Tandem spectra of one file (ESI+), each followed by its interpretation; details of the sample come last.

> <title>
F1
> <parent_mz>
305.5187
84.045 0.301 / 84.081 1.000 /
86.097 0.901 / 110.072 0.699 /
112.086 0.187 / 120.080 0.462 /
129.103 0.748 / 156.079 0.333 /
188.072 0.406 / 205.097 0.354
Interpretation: Small ions: 86.097 C5H12N+, 84.081 C5H10N+, 84.045 C4H6NO+. Often a marker: 86.097 (leucine or isoleucine immonium), 84.081 (lysine or pipecolate immonium), 84.045 (glutamate or glutamine fragment); isomers are possible. No confident formula. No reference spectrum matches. Observed at 133 s.

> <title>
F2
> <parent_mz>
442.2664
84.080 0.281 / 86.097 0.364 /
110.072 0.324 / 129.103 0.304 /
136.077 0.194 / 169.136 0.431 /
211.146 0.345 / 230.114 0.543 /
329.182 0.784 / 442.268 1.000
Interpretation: Fragments: 329.182 C14H25N4O5+, 230.114 C9H16N3O4+, 211.146 C11H19N2O2+, 86.097 C5H12N+. C20H36N5O6+; most likely C20H35N5O6 as [M+H]+. No structure assigned. Observed at 134 s.

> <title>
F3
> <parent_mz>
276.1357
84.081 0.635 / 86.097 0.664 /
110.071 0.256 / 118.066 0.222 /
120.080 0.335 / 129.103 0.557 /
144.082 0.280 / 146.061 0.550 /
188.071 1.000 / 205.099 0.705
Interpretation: Main product ions: 205.099 C11H13N2O2+, 188.071 C11H10NO2+. [M+H]+ of C14H17N3O3; a weak lead is Alanyl-tryptophan, CC(N)C(=O)NC(Cc1c[nH]c2ccccc12)C(=O)O or something close to it. Likely class: Carboxylic acids and derivatives. Observed at 136 s.
Possible structures for C14H17N3O3 [M+H]+ (probability): Alanyl-tryptophan, CC(N)C(=O)NC(Cc1c[nH]c2ccccc12)C(=O)O: 0.36 | CNCC(=O)NC(Cc1c[nH]c2ccccc12)C(=O)O: 0.05 | not listed: 0.59

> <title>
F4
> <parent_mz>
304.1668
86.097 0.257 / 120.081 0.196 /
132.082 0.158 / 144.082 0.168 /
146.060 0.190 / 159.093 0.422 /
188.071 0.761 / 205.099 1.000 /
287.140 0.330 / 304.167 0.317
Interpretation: Losses from the precursor: NH3 to 287.140. Main product ions: 287.140 C16H19N2O3+, 205.099 C11H13N2O2+, 188.071 C11H10NO2+. [M+H]+ of C16H21N3O3; a weak lead is tryptophylvaline, CC(C)C(NC(=O)C(N)Cc1c[nH]c2ccccc12)C(=O)O or something close to it. Likely class: Carboxylic acids and derivatives. Observed at 148 s.
Possible structures for C16H21N3O3 [M+H]+ (probability): tryptophylvaline, CC(C)C(NC(=O)C(N)Cc1c[nH]c2ccccc12)C(=O)O: 0.55 | Val-trp, CC(C)C(N)C(=O)NC(Cc1c[nH]c2ccccc12)C(=O)O: 0.11 | not listed: 0.34

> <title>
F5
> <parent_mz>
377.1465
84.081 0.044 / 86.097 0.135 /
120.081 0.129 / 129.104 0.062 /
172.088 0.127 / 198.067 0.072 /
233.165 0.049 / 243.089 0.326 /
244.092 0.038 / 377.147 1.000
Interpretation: Tentatively Riboflavin, Cc1cc2nc3c(=O)[nH]c(=O)nc-3n(CC(O)C(O)C(O)CO)c2cc1C (C17H20N4O6, [M+H]+). Likely class: Pteridines and derivatives. Observed at 149 s.
Possible structures for C17H20N4O6 [M+H]+ (probability): Riboflavin, Cc1cc2nc3c(=O)[nH]c(=O)nc-3n(CC(O)C(O)C(O)CO)c2cc1C: 0.60 | Cc1cc2nc3[nH]c(=O)n(CC(O)C(O)C(O)CO)c(=O)c3nc2cc1C: 0.09 | Cc1cc2nc(-c3nnco3)c(=O)n(CC(O)C(O)C(O)CO)c2cc1C: 0.08 | Cc1cccc2c1nc1c(=O)n(C)c(=O)nc-1n2CC(O)C(O)C(O)CO: 0.06 | not listed: 0.17

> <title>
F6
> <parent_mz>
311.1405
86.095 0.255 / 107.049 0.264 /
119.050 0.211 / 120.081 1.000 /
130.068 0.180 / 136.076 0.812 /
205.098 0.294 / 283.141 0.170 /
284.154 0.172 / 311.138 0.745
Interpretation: Peaks explained: 205.098 C11H13N2O2+, 136.076 C8H10NO+, 120.081 C8H10N+. C18H19N2O3+; most likely C18H18N2O3 as [M+H]+. No structure assigned. Observed at 162 s.
Possible structures for C18H18N2O3 [M+H]+ (probability): cyclo(L-Tyr-Phe), O=C1NC(Cc2ccc(O)cc2)C(=O)NC1Cc1ccccc1: 0.20 | not listed: 0.80

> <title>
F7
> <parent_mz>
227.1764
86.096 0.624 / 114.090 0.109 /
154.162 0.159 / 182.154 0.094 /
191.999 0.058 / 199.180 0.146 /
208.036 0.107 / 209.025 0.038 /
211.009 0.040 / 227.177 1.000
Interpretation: Losses from the precursor: CO to 199.180, CH3NO to 182.154. Composition C12H23N2O2+; not identified further. Likely class: Carboxylic acids and derivatives. A better scan would help confirm this. Observed at 173 s.
Possible structures (probability): Leucylleucine, CC(C)CC(N)C(=O)NC(CC(C)C)C(=O)O as [M+H-H2O]+: 0.30 | Cyclo-(Leu-Ile), CCC(C)C1N=C(O)C(CC(C)C)N=C1O as [M+H]+: 0.08 | Cyclo(L-leucyl-leucyl), CC(C)CC1NC(=O)C(CC(C)C)NC1=O as [M+H]+: 0.06 | not listed: 0.56

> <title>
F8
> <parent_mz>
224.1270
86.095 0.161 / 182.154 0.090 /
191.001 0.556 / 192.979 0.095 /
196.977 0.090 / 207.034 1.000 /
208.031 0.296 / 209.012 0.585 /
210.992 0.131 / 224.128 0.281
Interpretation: Composition C10H19NNaO3+; not identified further. Another ion of the same compound would help confirm this. Some main peaks are unassigned, so the spectrum may be mixed. Observed at 173 s.

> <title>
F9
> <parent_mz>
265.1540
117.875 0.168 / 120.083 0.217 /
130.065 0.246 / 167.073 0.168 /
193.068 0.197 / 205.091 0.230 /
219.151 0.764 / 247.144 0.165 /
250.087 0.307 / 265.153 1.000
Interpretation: Losses from the precursor: H2O to 247.144. Composition C14H21N2O3+; not identified further. A better scan would help confirm this. Observed at 185 s.

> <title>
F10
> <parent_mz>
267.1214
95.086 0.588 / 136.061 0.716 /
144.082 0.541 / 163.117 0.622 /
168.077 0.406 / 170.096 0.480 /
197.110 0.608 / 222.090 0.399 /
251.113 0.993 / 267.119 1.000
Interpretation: Small ions: 170.096 C12H12N+, 95.086 C7H11+. No confident formula. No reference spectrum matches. Observed at 187 s.

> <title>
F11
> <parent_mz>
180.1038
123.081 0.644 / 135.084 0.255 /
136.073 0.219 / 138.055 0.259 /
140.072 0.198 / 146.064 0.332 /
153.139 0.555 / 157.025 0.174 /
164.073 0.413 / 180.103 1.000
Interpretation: Small ions: 123.081 C8H11O+. No confident formula. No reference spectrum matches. Observed at 188 s.

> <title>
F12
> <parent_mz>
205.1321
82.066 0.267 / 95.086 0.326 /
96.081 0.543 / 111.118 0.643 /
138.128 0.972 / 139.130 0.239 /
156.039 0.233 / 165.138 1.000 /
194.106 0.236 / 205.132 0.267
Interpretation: Ion formula probably C10H18N2NaO+. Another ion of the same compound would help confirm this. Observed at 207 s.

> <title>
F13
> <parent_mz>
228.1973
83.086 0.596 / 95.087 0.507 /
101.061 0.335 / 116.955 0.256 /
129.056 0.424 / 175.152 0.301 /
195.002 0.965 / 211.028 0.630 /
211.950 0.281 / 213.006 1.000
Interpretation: Ion formula probably C13H26NO2+. The call may need more than this one scan. Some main peaks are unassigned, so the spectrum may be mixed. Observed at 209 s.

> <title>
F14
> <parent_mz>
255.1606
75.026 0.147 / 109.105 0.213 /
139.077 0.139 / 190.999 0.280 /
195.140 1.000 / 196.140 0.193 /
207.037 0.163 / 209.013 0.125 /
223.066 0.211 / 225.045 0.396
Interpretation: Losses from the precursor: C2H4O2 to 195.140. Ion formula probably C14H23O4+. A better scan would help confirm this. Some main peaks are unassigned, so the spectrum may be mixed. Observed at 213 s.

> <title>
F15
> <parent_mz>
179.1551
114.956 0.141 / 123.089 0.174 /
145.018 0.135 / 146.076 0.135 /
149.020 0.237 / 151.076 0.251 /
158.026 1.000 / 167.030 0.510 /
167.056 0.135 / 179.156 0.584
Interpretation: Ion formula probably C11H19N2+. A better scan would help confirm this. Some main peaks are unassigned, so the spectrum may be mixed. Observed at 227 s.

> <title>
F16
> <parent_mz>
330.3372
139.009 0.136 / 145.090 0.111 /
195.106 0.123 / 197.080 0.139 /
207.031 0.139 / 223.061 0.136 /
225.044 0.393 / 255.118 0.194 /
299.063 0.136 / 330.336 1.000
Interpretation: Ion formula probably C20H44NO2+. Some main peaks are unassigned, so the spectrum may be mixed. Observed at 294 s.

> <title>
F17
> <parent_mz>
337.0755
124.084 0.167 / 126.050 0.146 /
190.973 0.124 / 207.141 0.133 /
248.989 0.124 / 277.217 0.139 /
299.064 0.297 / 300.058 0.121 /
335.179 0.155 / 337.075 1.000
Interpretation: No confident formula. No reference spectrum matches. Observed at 302 s.

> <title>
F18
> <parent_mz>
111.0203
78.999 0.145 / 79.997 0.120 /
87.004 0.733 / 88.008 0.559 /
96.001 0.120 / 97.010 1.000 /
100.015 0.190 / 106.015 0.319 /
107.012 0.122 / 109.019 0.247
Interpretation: No confident formula. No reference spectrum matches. Observed at 372 s.

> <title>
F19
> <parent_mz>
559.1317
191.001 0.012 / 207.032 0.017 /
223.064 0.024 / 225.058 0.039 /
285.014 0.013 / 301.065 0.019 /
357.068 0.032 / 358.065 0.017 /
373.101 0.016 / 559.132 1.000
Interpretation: No confident formula. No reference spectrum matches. Observed at 422 s.

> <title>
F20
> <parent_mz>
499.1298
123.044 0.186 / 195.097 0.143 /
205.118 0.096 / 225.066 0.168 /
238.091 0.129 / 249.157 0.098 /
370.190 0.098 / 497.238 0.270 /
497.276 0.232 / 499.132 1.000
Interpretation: No confident formula. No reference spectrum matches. Observed at 441 s.

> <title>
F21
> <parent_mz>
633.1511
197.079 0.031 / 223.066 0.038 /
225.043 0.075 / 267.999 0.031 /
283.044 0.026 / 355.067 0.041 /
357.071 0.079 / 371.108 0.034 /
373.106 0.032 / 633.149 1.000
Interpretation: No confident formula. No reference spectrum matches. Observed at 465 s.

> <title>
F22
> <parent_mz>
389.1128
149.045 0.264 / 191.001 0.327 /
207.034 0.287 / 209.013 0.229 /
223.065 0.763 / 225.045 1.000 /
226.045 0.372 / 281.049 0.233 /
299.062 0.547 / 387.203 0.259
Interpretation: No confident formula. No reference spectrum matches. Observed at 475 s.

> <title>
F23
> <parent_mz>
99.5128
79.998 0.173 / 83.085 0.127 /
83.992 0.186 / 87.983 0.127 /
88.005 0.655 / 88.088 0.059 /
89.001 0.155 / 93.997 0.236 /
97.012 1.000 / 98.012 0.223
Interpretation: No confident formula. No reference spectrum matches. Observed at 524 s.

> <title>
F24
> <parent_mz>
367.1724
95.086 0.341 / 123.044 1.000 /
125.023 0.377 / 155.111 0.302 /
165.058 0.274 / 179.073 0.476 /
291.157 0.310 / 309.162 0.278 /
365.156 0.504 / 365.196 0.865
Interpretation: Ion formula probably C19H23N6S+. A better scan would help confirm this. Some main peaks are unassigned, so the spectrum may be mixed. Observed at 541 s.

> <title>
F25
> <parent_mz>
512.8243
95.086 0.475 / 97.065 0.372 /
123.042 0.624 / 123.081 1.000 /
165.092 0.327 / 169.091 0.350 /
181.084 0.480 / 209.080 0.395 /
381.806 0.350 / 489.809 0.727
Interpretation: Small ions: 95.086 C7H11+. No confident formula. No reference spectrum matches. Observed at 588 s.

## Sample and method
Instrument: maXis
Run type: blank
Method: maXis
Study: UCSF E lenta cultures of 30 isolates
